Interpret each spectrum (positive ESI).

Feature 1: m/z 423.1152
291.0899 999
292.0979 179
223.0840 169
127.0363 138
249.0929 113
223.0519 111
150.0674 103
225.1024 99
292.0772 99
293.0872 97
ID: Formula candidates: C17H19N4O9+, score 0.10. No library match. Observed at 1.9 min.

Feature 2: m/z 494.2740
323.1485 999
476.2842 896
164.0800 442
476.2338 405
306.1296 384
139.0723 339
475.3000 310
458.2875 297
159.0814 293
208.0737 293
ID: Tentative composition C26H40NO8+. Another ion of the same compound would help confirm this. Observed at 4.7 min.

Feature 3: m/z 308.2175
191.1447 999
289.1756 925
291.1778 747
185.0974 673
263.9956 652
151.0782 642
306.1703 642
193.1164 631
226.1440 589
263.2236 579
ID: No confident formula. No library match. Observed at 5.0 min.

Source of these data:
Species: Homo sapiens
Acquired on: maXis
Study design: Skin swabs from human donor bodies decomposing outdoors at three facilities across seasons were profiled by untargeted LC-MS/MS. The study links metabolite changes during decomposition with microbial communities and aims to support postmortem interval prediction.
Clinical group: deceased
Material: skin swab
Extract: 80% methanol
Method: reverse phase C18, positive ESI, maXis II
Treatment: decomposition of donor body outdoors
Study: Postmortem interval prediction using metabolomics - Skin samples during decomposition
